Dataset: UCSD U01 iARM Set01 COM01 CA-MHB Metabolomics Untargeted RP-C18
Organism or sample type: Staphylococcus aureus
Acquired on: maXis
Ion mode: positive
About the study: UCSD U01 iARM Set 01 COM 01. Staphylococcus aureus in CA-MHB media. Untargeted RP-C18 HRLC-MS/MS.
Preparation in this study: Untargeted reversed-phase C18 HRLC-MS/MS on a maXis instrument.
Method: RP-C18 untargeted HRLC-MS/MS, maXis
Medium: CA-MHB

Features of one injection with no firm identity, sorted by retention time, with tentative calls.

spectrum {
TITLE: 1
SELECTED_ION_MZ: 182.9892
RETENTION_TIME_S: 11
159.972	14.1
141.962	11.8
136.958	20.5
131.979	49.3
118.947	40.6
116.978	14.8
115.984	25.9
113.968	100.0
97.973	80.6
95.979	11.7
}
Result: Likely inorganic or metal-containing ion. Estimated probability 0.80.

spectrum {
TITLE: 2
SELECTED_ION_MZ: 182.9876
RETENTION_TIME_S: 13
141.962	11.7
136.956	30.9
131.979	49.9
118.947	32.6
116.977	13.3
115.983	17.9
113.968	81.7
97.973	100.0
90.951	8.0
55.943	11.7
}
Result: Likely inorganic or metal-containing ion. Estimated probability 0.80.

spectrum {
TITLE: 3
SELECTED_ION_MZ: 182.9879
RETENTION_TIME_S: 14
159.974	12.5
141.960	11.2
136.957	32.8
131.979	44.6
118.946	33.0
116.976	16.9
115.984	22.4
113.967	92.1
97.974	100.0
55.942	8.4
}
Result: Likely inorganic or metal-containing ion. Estimated probability 0.80.

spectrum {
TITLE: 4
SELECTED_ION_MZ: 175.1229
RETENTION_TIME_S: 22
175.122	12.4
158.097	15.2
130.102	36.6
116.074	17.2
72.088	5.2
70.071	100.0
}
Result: Mass differences fit CH3NO to 130.102.

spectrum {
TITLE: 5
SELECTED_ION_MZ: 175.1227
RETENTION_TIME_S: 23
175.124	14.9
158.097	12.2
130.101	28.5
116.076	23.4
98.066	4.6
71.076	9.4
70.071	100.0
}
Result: Mass differences fit CH3NO to 130.101.

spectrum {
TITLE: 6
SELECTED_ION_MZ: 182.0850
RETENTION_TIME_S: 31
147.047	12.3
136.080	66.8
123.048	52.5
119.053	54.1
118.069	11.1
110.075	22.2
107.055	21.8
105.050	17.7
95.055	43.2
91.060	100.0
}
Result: Mass differences fit H2O + NH3 to 147.047, CH2O2 + H2O to 118.069.

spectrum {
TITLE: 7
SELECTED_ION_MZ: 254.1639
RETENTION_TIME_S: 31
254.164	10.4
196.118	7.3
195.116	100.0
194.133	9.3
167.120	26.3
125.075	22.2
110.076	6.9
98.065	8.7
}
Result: Composition C11H20N5O2+; not identified further. A better scan would help confirm this. Much of the strong signal is not assigned to this ion.

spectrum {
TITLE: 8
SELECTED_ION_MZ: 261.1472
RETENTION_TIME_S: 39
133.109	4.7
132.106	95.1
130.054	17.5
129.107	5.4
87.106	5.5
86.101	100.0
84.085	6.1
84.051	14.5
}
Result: Tentative composition C11H21N2O5+. A better scan would help confirm this. Much of the strong signal is not assigned to this ion.
